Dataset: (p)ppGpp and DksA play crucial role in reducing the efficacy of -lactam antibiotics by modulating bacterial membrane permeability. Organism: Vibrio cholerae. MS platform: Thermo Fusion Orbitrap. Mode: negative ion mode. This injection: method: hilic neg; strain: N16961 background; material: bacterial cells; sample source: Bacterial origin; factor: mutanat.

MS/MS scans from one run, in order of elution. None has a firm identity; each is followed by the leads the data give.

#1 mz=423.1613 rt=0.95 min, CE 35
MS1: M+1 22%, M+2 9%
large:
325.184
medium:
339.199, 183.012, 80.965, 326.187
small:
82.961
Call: Tentative formulas, best first: C18H32O7PS- 0.12. Neutral losses: H3PO4 to 325.184.

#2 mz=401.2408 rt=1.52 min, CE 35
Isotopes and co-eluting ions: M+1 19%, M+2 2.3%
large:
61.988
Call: Tentative formulas, best first: C18H33N4O6- 0.80.

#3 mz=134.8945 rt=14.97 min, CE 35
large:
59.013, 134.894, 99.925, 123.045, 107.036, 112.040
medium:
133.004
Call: No annotation. The spectrum may be mixed.

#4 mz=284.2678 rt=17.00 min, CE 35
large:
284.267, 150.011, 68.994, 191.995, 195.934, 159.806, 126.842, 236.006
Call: Tentative composition C18H35O2-. The selected precursor is its M+1 isotope peak.

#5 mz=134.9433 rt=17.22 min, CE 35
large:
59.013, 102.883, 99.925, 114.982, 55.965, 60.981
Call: Reads as inorganic or metal-containing ion. (p = 0.65) The spectrum may be mixed.

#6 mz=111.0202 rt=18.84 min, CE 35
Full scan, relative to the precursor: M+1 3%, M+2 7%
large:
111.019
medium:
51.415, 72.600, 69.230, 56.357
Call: Tentative composition C4H3N2O2-. A better scan would help confirm this.

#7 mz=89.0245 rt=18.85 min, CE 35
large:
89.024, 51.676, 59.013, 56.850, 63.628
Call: Composition C3H5O3-; not identified further. May be an in-source fragment. Some main peaks are unassigned, so the spectrum may be mixed.

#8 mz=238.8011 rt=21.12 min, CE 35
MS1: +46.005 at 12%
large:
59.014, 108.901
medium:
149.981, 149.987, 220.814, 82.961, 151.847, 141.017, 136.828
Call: Reads as inorganic or metal-containing ion. (p = 0.65)
